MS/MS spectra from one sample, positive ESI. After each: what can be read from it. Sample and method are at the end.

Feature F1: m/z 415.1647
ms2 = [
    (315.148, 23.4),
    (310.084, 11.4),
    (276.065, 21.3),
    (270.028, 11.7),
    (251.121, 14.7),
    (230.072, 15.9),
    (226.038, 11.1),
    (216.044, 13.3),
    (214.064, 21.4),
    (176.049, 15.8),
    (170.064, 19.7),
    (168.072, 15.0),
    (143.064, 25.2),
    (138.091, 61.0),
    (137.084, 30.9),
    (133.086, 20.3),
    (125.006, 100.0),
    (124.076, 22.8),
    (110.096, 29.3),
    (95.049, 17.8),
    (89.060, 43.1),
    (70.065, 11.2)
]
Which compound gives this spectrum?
Ion C17H27N4O6S+, likely [M+H]+ of C17H26N4O6S; structure open. It comes off at 0.7 min.
Peaks:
m/z 70.065 C4H8N+
m/z 89.060 C4H9O2+
m/z 95.049 C6H7O+
m/z 110.096 C7H12N+
m/z 124.076 C7H10NO+
m/z 125.006 C6H5OS+
m/z 137.084 C8H11NO+•
m/z 138.091 C8H12NO+
m/z 143.064 C6H11N2S+
m/z 168.072 C8H12N2S+•
m/z 170.064 C8H12NOS+
m/z 226.038 C6H12NO6S+
m/z 230.072 C9H14N2O3S+•
m/z 251.121 C13H19N2OS+
m/z 276.065 C9H14N3O5S+
m/z 310.084 C13H16N3O4S+
m/z 315.148 C13H23N4O3S+

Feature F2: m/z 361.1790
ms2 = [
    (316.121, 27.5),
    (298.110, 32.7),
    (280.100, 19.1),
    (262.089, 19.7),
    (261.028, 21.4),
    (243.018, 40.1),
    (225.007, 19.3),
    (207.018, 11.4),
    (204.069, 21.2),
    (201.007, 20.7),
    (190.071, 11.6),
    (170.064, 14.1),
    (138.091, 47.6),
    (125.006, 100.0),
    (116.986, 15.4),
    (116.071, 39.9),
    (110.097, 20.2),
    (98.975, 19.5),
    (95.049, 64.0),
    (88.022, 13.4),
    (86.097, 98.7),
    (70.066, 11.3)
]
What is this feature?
Mass differences fit C2H7N to 316.121. Small ions: 138.091 C8H12NO+, 116.071 C5H10NO2+, 110.097 C7H12N+, 95.049 C6H7O+, 86.097 C5H12N+, 70.066 C4H8N+. Often a marker: 86.097 (leucine or isoleucine immonium); isomers are possible. Candidate ion formulas, none certain: C16H29N2O5S+ (score 0.17, explains 78%). It comes off at 0.6 min.

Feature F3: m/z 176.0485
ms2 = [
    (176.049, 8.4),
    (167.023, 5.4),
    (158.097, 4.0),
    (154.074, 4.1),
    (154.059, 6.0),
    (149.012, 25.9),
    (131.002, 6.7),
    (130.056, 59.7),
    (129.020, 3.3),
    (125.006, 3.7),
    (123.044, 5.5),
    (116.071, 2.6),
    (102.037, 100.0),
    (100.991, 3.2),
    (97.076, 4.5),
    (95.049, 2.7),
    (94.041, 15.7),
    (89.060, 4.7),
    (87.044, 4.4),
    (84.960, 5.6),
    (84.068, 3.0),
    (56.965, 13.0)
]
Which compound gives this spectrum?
Small ions: 123.044 C7H7O2+. Candidate ion formulas, none certain: C5H10N3O2S+ (score 0.09, explains 42%). It comes off at 0.7 min.

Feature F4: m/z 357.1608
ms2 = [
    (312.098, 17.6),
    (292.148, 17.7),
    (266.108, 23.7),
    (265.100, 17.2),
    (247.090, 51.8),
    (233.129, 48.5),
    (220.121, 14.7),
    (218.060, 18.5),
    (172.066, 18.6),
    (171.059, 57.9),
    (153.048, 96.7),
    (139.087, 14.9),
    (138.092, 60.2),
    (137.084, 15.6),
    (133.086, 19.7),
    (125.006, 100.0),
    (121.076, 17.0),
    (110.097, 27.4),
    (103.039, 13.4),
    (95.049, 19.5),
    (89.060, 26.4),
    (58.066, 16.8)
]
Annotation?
Small ions: 138.092 C8H12NO+, 121.076 C7H9N2+, 110.097 C7H12N+, 103.039 C4H7O3+, 95.049 C6H7O+, 89.060 C4H9O2+, 58.066 C3H8N+. Often a marker: 89.060 (polyethylene glycol unit); isomers are possible. It comes off at 0.7 min.

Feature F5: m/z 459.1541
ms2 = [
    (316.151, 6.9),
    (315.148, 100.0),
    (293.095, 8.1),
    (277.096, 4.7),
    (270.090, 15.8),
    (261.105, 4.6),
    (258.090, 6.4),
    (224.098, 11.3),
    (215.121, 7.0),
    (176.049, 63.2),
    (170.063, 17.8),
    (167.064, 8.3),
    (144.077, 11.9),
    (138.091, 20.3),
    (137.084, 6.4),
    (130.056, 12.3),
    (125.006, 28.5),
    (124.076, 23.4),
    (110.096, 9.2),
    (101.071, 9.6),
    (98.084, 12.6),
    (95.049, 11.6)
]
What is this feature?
Best ion formula, uncertain: C18H27N4O8S+. Another ion of the same compound would help confirm this. It comes off at 0.6 min.
Peaks:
m/z 95.049 C6H7O+
m/z 101.071 C4H9N2O+
m/z 110.096 C7H12N+
m/z 124.076 C7H10NO+
m/z 125.006 C6H5OS+
m/z 138.091 C8H12NO+
m/z 144.077 C5H10N3O2+
m/z 167.064 C8H11N2S+
m/z 170.063 C8H12NOS+
m/z 215.121 C10H19N2OS+
m/z 224.098 C11H16N2OS+•
m/z 258.090 C10H16N3O3S+
m/z 270.090 C11H16N3O3S+
m/z 293.095 C14H17N2O3S+

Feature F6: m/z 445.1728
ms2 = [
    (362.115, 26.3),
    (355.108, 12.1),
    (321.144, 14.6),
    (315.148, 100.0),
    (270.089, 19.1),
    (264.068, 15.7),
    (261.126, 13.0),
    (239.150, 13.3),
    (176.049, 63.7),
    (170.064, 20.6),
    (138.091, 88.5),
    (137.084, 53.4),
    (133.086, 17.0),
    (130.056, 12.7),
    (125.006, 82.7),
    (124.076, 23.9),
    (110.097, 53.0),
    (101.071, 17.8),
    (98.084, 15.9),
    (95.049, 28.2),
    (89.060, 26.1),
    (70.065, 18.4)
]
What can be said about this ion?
Small ions: 138.091 C8H12NO+, 124.076 C7H10NO+, 110.097 C7H12N+, 101.071 C4H9N2O+, 95.049 C6H7O+, 89.060 C4H9O2+, 70.065 C4H8N+. Often a marker: 89.060 (polyethylene glycol unit), 70.065 (proline immonium); isomers are possible. It comes off at 0.6 min.

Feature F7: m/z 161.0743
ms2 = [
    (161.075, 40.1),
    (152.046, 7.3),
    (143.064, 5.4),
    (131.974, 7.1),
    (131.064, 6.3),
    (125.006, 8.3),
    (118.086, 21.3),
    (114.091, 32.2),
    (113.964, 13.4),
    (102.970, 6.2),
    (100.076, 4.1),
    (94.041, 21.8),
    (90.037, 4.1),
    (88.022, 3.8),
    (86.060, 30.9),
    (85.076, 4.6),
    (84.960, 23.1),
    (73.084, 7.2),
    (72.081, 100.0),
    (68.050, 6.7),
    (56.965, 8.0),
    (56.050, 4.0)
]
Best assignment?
Ion C6H13N2OS+, likely [M+H]+ of C6H12N2OS; structure open. It comes off at 0.7 min.
Peaks:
m/z 68.050 C4H6N+
m/z 72.081 C4H10N+
m/z 85.076 C4H9N2+
m/z 86.060 C4H8NO+
m/z 90.037 C3H8NS+
m/z 100.076 C5H10NO+
m/z 114.091 C6H12NO+
m/z 131.064 C5H11N2S+
m/z 143.064 C6H11N2S+
m/z 161.075 C6H13N2OS+ precursor

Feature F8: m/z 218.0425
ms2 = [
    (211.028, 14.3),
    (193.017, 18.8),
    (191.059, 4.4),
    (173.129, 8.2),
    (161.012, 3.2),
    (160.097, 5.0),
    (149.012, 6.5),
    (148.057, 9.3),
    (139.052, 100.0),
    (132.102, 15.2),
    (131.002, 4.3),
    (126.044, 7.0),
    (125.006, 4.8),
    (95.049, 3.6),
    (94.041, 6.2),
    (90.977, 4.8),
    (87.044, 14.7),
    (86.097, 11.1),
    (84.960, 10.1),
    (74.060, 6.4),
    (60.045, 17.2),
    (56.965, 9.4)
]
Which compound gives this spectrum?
Small ions: 87.044 C4H7O2+, 74.060 C3H8NO+, 60.045 C2H6NO+. It comes off at 0.7 min.

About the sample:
Organism: Homo sapiens
Instrument: Q Exactive
Study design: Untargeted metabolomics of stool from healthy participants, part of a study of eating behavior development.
Extract: ethanol-water (9:1)
Clinical group: healthy
Method: C18 RP-UHPLC, Q Exactive, positive mode
Material: stool
Project: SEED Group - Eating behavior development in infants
Keywords: Metabolomics
